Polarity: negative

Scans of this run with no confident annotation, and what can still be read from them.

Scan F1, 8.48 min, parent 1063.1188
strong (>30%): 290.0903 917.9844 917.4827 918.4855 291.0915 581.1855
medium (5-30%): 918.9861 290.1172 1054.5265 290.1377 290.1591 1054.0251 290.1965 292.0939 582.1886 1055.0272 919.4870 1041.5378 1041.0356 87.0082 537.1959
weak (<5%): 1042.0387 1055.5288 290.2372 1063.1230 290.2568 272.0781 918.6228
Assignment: Likely multiply charged ion. This ion alone may not settle the call. The spectrum may be mixed.

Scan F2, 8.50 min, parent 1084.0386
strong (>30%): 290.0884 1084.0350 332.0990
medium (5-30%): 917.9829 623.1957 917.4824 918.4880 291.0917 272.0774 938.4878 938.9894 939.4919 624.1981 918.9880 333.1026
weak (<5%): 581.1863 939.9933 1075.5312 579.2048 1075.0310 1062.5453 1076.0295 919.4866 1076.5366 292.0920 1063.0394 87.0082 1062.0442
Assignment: Likely multiply charged ion. This ion alone may not settle the call. The spectrum may be mixed.

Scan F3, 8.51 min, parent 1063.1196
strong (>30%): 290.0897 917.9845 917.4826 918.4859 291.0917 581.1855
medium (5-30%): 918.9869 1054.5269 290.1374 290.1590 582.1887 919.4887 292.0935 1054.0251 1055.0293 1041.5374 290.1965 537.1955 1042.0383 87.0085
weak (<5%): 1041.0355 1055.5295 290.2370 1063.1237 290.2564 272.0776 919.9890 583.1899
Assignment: Likely multiply charged ion. This ion alone may not settle the call. The spectrum may be mixed.

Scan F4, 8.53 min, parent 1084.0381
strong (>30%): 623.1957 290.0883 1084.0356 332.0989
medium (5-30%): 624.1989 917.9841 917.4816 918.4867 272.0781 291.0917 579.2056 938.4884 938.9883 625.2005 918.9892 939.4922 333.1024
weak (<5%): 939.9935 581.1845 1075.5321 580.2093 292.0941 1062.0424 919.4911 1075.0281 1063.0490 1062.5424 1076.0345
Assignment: Likely multiply charged ion. This ion alone may not settle the call. The spectrum may be mixed.

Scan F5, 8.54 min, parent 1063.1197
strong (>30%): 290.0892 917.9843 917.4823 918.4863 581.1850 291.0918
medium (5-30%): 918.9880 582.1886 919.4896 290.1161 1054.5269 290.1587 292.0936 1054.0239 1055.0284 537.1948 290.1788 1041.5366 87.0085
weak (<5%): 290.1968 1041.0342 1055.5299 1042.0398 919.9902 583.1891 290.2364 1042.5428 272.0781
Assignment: Likely multiply charged ion. This ion alone may not settle the call. The spectrum may be mixed.

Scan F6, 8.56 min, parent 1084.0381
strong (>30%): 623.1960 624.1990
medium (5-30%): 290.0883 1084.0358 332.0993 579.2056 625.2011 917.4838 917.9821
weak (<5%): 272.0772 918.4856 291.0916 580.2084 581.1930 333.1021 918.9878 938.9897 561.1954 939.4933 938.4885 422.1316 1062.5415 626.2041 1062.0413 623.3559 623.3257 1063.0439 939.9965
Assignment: Likely multiply charged ion. This ion alone may not settle the call. The spectrum may be mixed.

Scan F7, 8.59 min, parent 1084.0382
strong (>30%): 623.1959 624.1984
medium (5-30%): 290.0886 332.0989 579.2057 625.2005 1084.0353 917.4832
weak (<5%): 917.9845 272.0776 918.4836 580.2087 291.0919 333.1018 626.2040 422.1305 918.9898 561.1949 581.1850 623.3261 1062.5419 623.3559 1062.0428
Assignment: Likely multiply charged ion. This ion alone may not settle the call. The spectrum may be mixed.

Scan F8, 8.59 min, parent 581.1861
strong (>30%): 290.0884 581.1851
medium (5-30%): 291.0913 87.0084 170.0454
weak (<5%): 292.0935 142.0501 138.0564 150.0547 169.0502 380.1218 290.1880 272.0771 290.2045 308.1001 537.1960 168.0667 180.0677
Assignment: Ion formula probably C22H33N2O16-.
Fragment ions: 581.1851 C22H33N2O16- precursor; 290.0884 C11H16NO8-; 170.0454 C7H8NO4-; 87.0084 C3H3O3-

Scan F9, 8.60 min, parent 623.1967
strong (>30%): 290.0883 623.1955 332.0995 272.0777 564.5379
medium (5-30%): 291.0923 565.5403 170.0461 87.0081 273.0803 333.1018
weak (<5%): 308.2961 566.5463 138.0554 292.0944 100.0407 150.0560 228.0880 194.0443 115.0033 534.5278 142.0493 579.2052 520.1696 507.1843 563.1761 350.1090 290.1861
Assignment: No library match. Candidate ion formulas, none certain: C24H35N2O17- (76% of fragment height).

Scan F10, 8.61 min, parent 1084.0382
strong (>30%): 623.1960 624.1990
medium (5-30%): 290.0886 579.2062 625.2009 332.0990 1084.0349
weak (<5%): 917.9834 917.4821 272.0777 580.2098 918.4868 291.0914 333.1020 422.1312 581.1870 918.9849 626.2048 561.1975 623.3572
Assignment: Likely multiply charged ion. This ion alone may not settle the call. The spectrum may be mixed.

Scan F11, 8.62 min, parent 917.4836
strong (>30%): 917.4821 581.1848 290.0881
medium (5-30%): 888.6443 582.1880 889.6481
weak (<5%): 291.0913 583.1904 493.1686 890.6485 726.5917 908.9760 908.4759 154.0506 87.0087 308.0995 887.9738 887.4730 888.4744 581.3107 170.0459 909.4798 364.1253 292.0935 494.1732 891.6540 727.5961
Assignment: Likely multiply charged ion. This ion alone may not settle the call. The spectrum may be mixed.

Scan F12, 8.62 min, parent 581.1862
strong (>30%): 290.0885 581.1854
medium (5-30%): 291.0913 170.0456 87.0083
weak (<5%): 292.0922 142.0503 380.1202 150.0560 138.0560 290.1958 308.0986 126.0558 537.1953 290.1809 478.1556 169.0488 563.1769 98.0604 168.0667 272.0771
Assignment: Ion formula probably C22H33N2O16-.
Fragment ions: 581.1854 C22H33N2O16- precursor; 290.0885 C11H16NO8-; 170.0456 C7H8NO4-; 87.0083 C3H3O3-

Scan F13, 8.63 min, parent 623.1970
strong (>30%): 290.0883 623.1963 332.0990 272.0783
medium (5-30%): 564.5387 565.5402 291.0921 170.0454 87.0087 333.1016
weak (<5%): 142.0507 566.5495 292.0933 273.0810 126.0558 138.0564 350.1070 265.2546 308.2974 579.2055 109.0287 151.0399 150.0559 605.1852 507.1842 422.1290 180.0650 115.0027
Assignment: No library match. Candidate ion formulas, none certain: C24H35N2O17- (80% of fragment height).

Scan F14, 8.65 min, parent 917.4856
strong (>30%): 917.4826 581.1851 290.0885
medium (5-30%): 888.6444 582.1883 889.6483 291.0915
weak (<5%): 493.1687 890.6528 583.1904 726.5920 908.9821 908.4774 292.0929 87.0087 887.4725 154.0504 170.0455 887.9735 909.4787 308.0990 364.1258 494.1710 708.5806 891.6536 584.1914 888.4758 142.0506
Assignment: Likely multiply charged ion. This ion alone may not settle the call. The spectrum may be mixed.

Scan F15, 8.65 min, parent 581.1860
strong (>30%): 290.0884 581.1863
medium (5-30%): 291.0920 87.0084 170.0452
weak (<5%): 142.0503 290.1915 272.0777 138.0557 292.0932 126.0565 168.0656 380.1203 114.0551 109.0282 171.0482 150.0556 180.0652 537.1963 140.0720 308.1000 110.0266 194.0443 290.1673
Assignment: Ion formula probably C22H33N2O16-.
Fragment ions: 581.1863 C22H33N2O16- precursor; 290.0884 C11H16NO8-; 170.0452 C7H8NO4-; 87.0084 C3H3O3-

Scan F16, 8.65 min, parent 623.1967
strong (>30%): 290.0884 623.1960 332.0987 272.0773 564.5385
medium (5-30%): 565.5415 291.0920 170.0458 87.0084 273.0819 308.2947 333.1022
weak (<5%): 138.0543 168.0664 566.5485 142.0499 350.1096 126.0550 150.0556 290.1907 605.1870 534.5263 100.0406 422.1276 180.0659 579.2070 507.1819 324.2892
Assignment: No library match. Candidate ion formulas, none certain: C24H35N2O17- (79% of fragment height).

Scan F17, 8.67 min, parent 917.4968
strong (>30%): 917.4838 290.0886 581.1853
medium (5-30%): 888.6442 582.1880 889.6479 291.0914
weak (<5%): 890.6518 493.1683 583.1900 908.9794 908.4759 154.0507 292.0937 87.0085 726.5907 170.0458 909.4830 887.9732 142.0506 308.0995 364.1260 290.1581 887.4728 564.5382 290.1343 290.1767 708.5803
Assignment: Likely multiply charged ion. This ion alone may not settle the call. The spectrum may be mixed.

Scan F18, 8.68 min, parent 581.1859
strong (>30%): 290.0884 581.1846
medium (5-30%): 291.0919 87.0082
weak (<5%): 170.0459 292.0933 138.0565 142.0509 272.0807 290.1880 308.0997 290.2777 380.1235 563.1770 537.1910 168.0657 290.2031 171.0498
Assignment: Ion formula probably C22H33N2O16-.
Fragment ions: 581.1846 C22H33N2O16- precursor; 290.0884 C11H16NO8-; 170.0459 C7H8NO4-; 87.0082 C3H3O3-

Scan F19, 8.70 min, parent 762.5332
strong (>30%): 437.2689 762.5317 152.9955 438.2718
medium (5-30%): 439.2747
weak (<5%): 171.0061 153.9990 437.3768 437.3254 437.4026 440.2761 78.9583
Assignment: C40H77NO10P-; most likely C40H78NO10P as [M-H]-. No structure assigned.
Candidates for C40H78NO10P [M-H]-, with the chance of each: LNAPS 18:0/N-16:0, CCCCCCCCCCCCCCCCCC(=O)OCC(O)COP(=O)(O)OCC(NC(=O)CCCCCCCCCCCCCCC)C(=O)O 0.21; something else 0.79
Fragment ions: 762.5317 C40H77NO10P- precursor; 437.2689 C21H42O7P-; 152.9955 C3H6O5P-
